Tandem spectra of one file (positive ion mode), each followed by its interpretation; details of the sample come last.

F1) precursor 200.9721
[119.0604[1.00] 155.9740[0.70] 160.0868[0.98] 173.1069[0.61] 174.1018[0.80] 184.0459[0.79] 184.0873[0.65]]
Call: Reads as inorganic or metal-containing ion. This scan alone may not settle the call. Estimated probability 0.78. It comes off at 5.8 min.

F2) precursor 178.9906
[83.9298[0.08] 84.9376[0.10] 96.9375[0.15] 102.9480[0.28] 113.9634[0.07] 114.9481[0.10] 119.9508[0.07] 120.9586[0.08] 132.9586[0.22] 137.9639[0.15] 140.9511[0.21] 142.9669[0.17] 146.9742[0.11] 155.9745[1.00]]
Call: Reads as inorganic or metal-containing ion. Estimated probability 0.80. It comes off at 5.8 min.

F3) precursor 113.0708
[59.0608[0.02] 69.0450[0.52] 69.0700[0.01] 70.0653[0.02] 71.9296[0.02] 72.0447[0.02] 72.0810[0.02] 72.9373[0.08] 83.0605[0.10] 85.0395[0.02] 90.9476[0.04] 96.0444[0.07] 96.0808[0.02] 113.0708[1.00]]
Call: Likely formula C5H8N2O ([M+H]+, ion C5H9N2O+). Estimated probability 0.88. It comes off at 5.8 min.
Possible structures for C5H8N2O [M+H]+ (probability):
OCCn1ccnc1, p=0.10
not listed, p=0.90
Peak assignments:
59.0608 = C2H7N2+ (loss of C3H2O)
69.0450 = C3H5N2+ (loss of C2H4O)
83.0605 = C4H7N2+ (loss of CH2O)
96.0444 = C5H6NO+ (loss of NH3)
113.0708 = C5H9N2O+ precursor

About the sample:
Acquired on: Q Exactive
Run type: blank
Method: C18 positive mode Q Exactive
Data set: ONR Primary - Human-Plasma
Accession: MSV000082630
